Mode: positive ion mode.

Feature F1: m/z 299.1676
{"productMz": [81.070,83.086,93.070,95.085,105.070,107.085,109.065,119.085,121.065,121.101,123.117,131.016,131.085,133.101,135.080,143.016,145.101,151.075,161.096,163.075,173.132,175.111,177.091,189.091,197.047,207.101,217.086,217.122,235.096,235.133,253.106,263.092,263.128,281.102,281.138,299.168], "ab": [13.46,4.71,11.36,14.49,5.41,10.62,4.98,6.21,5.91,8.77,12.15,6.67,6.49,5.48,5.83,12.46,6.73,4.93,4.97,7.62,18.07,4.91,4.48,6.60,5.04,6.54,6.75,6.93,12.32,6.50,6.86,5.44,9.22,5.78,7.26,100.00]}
Best ion formula, uncertain: C16H27O3S+. A better scan would help confirm this. RT 4.6 min.
Fragment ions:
- 299.168 C16H27O3S+ precursor
- 235.133 C14H19O3+ (loss of C2H8S)
- 217.122 C14H17O2+ (loss of C2H10OS)
- 207.101 C12H15O3+ (loss of C4H12S)
- 177.091 C11H13O2+ (loss of C5H14OS)
- 175.111 C12H15O+ (loss of C4H12O2S)
- 173.132 C13H17+ (loss of C3H10O3S)
- 163.075 C10H11O2+ (loss of C6H16OS)
- 161.096 C11H13O+ (loss of C5H14O2S)
- 151.075 C9H11O2+ (loss of C7H16OS)
- 145.101 C11H13+ (loss of C5H14O3S)
- 143.016 C6H7O2S+ (loss of C10H20O)
- 135.080 C9H11O+ (loss of C7H16O2S)
- 133.101 C10H13+ (loss of C6H14O3S)
- 131.085 C10H11+ (loss of C6H16O3S)
- 131.016 C5H7O2S+ (loss of C11H20O)
- 123.117 C9H15+ (loss of C7H12O3S)
- 121.101 C9H13+ (loss of C7H14O3S)
- 121.065 C8H9O+ (loss of C8H18O2S)
- 119.085 C9H11+ (loss of C7H16O3S)
- 109.065 C7H9O+ (loss of C9H18O2S)
- 107.085 C8H11+ (loss of C8H16O3S)
- 105.070 C8H9+ (loss of C8H18O3S)
- 95.085 C7H11+
- 93.070 C7H9+
- 83.086 C6H11+
- 81.070 C6H9+

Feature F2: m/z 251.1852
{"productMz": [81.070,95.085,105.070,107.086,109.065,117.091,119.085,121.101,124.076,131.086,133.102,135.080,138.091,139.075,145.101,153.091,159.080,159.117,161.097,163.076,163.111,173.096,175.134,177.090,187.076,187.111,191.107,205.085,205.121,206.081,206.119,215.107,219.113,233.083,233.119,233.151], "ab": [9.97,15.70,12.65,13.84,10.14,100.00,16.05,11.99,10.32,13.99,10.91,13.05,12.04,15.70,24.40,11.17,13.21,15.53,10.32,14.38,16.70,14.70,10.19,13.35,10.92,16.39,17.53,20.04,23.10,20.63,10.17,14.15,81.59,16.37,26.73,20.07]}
Fragments with one fitting formula: 138.091 C8H12NO+, 117.091 C6H13O2+. No confident formula. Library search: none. RT 4.6 min.

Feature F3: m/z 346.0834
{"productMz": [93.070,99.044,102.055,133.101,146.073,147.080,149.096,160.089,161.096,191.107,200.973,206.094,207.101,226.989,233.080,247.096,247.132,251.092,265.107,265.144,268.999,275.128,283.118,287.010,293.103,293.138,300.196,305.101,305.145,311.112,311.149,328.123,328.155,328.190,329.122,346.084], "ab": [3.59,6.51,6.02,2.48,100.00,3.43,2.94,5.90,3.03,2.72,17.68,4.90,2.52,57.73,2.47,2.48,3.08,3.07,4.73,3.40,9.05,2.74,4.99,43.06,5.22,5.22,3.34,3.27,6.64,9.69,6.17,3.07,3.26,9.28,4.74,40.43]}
Precursor loses C3H9N to 287.010. Fragments with one fitting formula: 102.055 C4H8NO2+, 99.044 C5H7O2+. No confident formula. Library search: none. RT 4.6 min.

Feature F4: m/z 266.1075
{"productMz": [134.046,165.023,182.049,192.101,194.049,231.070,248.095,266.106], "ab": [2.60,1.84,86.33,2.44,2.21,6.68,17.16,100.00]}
[M+H]+ of C11H15N5OS, probably CSc1nc(NCC=C(C)CO)c2[nH]cnc2n1. RT 4.7 min.
Fragment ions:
- 266.106 C11H16N5OS+ precursor
- 231.070 C11H11N4S+ (loss of H2O + NH3)
- 182.049 C6H8N5S+ (loss of C5H8O)
Structure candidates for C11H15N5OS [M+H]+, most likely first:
- CSc1nc(NCC=C(C)CO)c2[nH]cnc2n1 80%
- something else 20%

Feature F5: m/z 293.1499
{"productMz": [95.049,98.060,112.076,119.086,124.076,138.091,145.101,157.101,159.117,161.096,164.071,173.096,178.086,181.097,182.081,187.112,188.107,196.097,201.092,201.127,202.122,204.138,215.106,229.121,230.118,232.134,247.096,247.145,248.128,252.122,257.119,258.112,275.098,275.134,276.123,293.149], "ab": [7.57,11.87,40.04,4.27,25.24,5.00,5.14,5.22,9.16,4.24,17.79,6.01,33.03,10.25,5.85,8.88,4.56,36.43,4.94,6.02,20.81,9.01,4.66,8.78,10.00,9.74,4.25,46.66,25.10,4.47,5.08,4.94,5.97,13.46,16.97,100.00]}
Best ion formula, uncertain: C15H21N2O4+. A better scan would help confirm this. RT 4.7 min.
Fragment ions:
- 293.149 C15H21N2O4+ precursor
- 276.123 C15H18NO4+ (loss of NH3)
- 258.112 C15H16NO3+ (loss of H2O + NH3)
- 248.128 C14H18NO3+ (loss of CH3NO)
- 247.096 C14H15O4+ (loss of CH6N2)
- 232.134 C14H18NO2+ (loss of CH3NO2)
- 230.118 C14H16NO2+ (loss of CH5NO2)
- 215.106 C14H15O2+ (loss of CH6N2O2)
- 204.138 C13H18NO+ (loss of C2H3NO3)
- 202.122 C13H16NO+ (loss of C2H5NO3)
- 201.127 C14H17O+ (loss of CH4N2O3)
- 201.092 C13H13O2+ (loss of C2H8N2O2)
- 196.097 C10H14NO3+ (loss of C5H7NO)
- 188.107 C12H14NO+ (loss of C3H7NO3)
- 187.112 C13H15O+ (loss of C2H6N2O3)
- 182.081 C9H12NO3+ (loss of C6H9NO)
- 181.097 C9H13N2O2+ (loss of C6H8O2)
- 178.086 C10H12NO2+ (loss of C5H9NO2)
- 173.096 C12H13O+ (loss of C3H8N2O3)
- 164.071 C9H10NO2+ (loss of C6H11NO2)
- 161.096 C11H13O+ (loss of C4H8N2O3)
- 159.117 C12H15+ (loss of C3H6N2O4)
- 157.101 C12H13+ (loss of C3H8N2O4)
- 145.101 C11H13+ (loss of C4H8N2O4)
- 138.091 C8H12NO+ (loss of C7H9NO3)
- 124.076 C7H10NO+ (loss of C8H11NO3)
- 119.086 C9H11+ (loss of C6H10N2O4)
- 112.076 C6H10NO+ (loss of C9H11NO3)
- 98.060 C5H8NO+ (loss of C10H13NO3)
- 95.049 C6H7O+ (loss of C9H14N2O3)

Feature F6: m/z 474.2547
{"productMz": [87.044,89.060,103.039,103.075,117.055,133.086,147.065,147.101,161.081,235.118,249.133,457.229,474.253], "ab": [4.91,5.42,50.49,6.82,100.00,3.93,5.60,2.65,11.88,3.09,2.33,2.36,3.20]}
[M+NH4]+ of C19H36O12, probably COC(=O)COCCOCCOCCOCCOCCOCCOCCOCC(=O)O. RT 4.7 min.
Fragment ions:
- 474.253 C19H40NO12+ precursor
- 161.081 C7H13O4+
- 147.065 C6H11O4+
- 117.055 C5H9O3+
- 103.075 C5H11O2+
- 103.039 C4H7O3+
- 89.060 C4H9O2+
- 87.044 C4H7O2+
Structure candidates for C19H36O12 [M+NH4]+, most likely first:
- COC(=O)COCCOCCOCCOCCOCCOCCOCCOCC(=O)O 72%
- something else 28%

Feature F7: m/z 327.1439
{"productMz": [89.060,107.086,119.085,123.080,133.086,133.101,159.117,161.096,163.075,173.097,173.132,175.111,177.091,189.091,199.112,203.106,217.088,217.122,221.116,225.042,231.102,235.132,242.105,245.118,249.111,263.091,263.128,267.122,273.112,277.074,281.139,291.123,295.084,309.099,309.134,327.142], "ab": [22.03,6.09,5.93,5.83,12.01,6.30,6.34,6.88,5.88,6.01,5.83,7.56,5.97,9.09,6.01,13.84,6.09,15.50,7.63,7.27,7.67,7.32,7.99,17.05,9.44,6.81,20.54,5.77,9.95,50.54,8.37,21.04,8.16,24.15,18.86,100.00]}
Ion C16H23O7+, likely [M+H]+ of C16H22O7; structure open. RT 4.7 min.
Fragment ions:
- 327.142 C16H23O7+ precursor
- 309.134 C16H21O6+ (loss of H2O)
- 291.123 C16H19O5+ (loss of 2 H2O)
- 281.139 C15H21O5+ (loss of CH2O2)
- 273.112 C16H17O4+ (loss of 3 H2O)
- 267.122 C14H19O5+ (loss of C2H4O2)
- 263.128 C15H19O4+ (loss of CH2O2 + H2O)
- 263.091 C14H15O5+ (loss of C2H8O2)
- 249.111 C14H17O4+ (loss of C2H6O3)
- 245.118 C15H17O3+ (loss of CH6O4)
- 235.132 C14H19O3+ (loss of C2H4O4)
- 231.102 C14H15O3+ (loss of C2H8O4)
- 221.116 C13H17O3+ (loss of C3H6O4)
- 217.122 C14H17O2+ (loss of C2H6O5)
- 203.106 C13H15O2+ (loss of C3H8O5)
- 199.112 C14H15O+ (loss of C2H8O6)
- 189.091 C12H13O2+ (loss of C4H10O5)
- 177.091 C11H13O2+ (loss of C5H10O5)
- 175.111 C12H15O+ (loss of C4H8O6)
- 173.132 C13H17+ (loss of C3H6O7)
- 173.097 C12H13O+ (loss of C4H10O6)
- 163.075 C10H11O2+ (loss of C6H12O5)
- 161.096 C11H13O+ (loss of C5H10O6)
- 159.117 C12H15+ (loss of C4H8O7)
- 133.101 C10H13+ (loss of C6H10O7)
- 133.086 C6H13O3+ (loss of C10H10O4)
- 123.080 C8H11O+
- 119.085 C9H11+
- 107.086 C8H11+
- 89.060 C4H9O2+

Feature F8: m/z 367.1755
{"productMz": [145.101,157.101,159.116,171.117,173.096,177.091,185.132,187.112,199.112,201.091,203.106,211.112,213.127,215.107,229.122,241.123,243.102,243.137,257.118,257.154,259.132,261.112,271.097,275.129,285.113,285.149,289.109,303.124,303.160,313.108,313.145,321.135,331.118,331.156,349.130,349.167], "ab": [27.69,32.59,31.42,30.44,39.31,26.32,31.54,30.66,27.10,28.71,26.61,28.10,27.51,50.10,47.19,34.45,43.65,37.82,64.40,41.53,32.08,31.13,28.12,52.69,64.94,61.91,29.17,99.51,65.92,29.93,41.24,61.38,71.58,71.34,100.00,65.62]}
Ion C19H27O7+, likely [M+H]+ of C19H26O7; structure open. RT 4.7 min.

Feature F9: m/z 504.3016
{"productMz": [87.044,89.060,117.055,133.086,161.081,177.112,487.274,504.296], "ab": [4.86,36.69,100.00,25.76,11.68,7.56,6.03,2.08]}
[M+NH4]+ of C21H42O12, probably COC(=O)COCCOCCOCCOCCOCCOCCOCCOCCOCCO. Likely class: Carboxylic acids and derivatives. RT 4.8 min.
Fragment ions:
- 504.296 C21H46NO12+ precursor
- 487.274 C21H43O12+ (loss of NH3)
- 177.112 C8H17O4+
- 161.081 C7H13O4+
- 133.086 C6H13O3+
- 117.055 C5H9O3+
- 89.060 C4H9O2+
- 87.044 C4H7O2+
Structure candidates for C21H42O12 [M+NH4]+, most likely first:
- COC(=O)COCCOCCOCCOCCOCCOCCOCCOCCOCCO 78%
- something else 22%

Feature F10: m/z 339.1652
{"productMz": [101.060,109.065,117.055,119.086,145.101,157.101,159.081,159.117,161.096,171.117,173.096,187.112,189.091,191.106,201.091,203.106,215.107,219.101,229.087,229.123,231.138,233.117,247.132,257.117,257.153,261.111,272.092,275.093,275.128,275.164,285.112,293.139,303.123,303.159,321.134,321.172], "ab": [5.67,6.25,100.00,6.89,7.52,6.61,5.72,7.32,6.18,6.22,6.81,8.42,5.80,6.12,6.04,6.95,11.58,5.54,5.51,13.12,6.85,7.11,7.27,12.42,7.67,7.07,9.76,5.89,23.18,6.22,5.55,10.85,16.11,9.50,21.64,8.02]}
Fragments with one fitting formula: 119.086 C9H11+, 117.055 C5H9O3+, 109.065 C7H9O+, 101.060 C5H9O2+. No confident formula. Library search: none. RT 4.8 min.

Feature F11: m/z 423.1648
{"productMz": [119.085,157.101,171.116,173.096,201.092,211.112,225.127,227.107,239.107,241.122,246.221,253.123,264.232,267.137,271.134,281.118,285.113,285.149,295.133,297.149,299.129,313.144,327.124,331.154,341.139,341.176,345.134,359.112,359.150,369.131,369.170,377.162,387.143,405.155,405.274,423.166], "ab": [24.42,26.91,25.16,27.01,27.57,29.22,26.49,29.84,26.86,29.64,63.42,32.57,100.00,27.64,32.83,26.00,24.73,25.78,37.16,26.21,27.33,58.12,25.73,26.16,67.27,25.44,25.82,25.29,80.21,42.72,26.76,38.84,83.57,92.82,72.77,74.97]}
Ion C21H27O9+, likely [M+H]+ of C21H26O9; structure open. RT 4.8 min.
Fragment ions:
- 423.166 C21H27O9+ precursor
- 405.155 C21H25O8+ (loss of H2O)
- 387.143 C21H23O7+ (loss of 2 H2O)
- 359.112 C19H19O7+ (loss of C2H8O2)
- 341.139 C20H21O5+ (loss of CH6O4)
- 331.154 C19H23O5+ (loss of C2H4O4)
- 299.129 C18H19O4+ (loss of C3H8O5)
- 297.149 C19H21O3+ (loss of C2H6O6)
- 295.133 C19H19O3+ (loss of C2H8O6)
- 285.149 C18H21O3+ (loss of C3H6O6)
- 285.113 C17H17O4+ (loss of C4H10O5)
- 281.118 C18H17O3+ (loss of C3H10O6)
- 267.137 C18H19O2+ (loss of C3H8O7)
- 253.123 C17H17O2+ (loss of C4H10O7)
- 241.122 C16H17O2+ (loss of C5H10O7)
- 239.107 C16H15O2+ (loss of C5H12O7)
- 227.107 C15H15O2+ (loss of C6H12O7)
- 225.127 C16H17O+ (loss of C5H10O8)
- 211.112 C15H15O+
- 201.092 C13H13O2+
- 173.096 C12H13O+
- 171.116 C13H15+
- 157.101 C12H13+
- 119.085 C9H11+

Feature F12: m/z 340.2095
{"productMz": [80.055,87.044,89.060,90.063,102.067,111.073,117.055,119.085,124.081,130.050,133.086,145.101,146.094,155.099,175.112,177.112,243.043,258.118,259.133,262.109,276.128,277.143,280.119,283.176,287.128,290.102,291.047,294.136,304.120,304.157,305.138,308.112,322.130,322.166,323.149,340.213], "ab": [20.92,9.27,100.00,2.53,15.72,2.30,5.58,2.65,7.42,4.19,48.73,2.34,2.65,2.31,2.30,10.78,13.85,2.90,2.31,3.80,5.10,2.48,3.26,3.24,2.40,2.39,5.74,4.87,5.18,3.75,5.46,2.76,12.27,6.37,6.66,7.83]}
Fragments with one fitting formula: 133.086 C6H13O3+, 117.055 C5H9O3+, 89.060 C4H9O2+, 87.044 C4H7O2+. Possible markers: 133.086 (polyethylene glycol unit), 89.060 (polyethylene glycol unit). No confident formula. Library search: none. RT 4.8 min.

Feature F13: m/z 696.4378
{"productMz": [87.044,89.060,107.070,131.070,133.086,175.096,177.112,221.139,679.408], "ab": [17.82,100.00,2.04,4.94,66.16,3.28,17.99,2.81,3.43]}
[M+NH4]+ of C30H62O16, probably HO-PEG15-OH, OCCOCCOCCOCCOCCOCCOCCOCCOCCOCCOCCOCCOCCOCCOCCO. RT 4.9 min.
Fragment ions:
- 177.112 C8H17O4+
- 133.086 C6H13O3+
- 131.070 C6H11O3+
- 89.060 C4H9O2+
- 87.044 C4H7O2+
Structure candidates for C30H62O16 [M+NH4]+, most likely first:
- HO-PEG15-OH, OCCOCCOCCOCCOCCOCCOCCOCCOCCOCCOCCOCCOCCOCCOCCO 89%
- something else 11%

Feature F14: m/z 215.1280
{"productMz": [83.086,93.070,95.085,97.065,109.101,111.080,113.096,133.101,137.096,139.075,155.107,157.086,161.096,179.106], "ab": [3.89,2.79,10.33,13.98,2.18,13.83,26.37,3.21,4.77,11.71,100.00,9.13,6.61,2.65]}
Tentatively 8,10-dioxoundecanoic acid, CC(=O)CC(=O)CCCCCCC(=O)O (C11H18O4, [M+H]+). RT 4.9 min.
Fragment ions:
- 161.096 C11H13O+ (loss of 3 H2O)
- 157.086 C8H13O3+ (loss of C3H6O)
- 155.107 C9H15O2+ (loss of C2H4O2)
- 139.075 C8H11O2+ (loss of C3H8O2)
- 137.096 C9H13O+ (loss of C2H6O3)
- 113.096 C7H13O+ (loss of C4H6O3)
- 111.080 C7H11O+ (loss of C4H8O3)
- 97.065 C6H9O+ (loss of C5H10O3)
- 95.085 C7H11+ (loss of C4H8O4)
Structure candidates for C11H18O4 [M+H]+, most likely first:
- 8,10-dioxoundecanoic acid, CC(=O)CC(=O)CCCCCCC(=O)O 60%
- 6,8-dioxononyl acetate, CC(=O)CC(=O)CCCCCOC(C)=O 3%
- something else 37%

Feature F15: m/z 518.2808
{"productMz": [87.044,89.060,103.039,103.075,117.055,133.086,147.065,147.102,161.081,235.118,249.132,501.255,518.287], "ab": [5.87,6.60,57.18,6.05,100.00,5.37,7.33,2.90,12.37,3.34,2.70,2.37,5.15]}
Tentatively COC(=O)COCCOCCOCCOCCOCCOCCOCCOCCOCC(=O)O (C21H40O13, [M+NH4]+). RT 4.9 min.
Fragment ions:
- 161.081 C7H13O4+
- 147.065 C6H11O4+
- 133.086 C6H13O3+
- 117.055 C5H9O3+
- 103.075 C5H11O2+
- 103.039 C4H7O3+
- 89.060 C4H9O2+
- 87.044 C4H7O2+
Structure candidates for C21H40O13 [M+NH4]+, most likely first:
- COC(=O)COCCOCCOCCOCCOCCOCCOCCOCCOCC(=O)O 67%
- something else 33%

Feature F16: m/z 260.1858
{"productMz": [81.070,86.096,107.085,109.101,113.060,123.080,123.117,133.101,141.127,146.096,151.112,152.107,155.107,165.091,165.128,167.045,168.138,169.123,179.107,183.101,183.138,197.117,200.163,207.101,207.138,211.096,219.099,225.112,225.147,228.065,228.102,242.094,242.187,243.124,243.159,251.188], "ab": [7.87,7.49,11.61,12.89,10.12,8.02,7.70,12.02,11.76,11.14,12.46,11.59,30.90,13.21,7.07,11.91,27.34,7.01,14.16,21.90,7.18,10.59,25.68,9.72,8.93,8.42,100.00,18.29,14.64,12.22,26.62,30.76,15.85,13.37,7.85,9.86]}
Best ion formula, uncertain: C13H26NO4+. Another ion of the same compound would help confirm this. RT 4.9 min.

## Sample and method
Source given for the study: environmental samples
MS platform: Q Exactive
Preparation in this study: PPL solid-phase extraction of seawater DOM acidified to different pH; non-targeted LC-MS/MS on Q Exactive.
Treatment: sample pH 5 before extraction
Setting: coastal pier, seawater
Material: seawater dissolved organic matter
Extract: PPL solid-phase extraction at pH 5
Data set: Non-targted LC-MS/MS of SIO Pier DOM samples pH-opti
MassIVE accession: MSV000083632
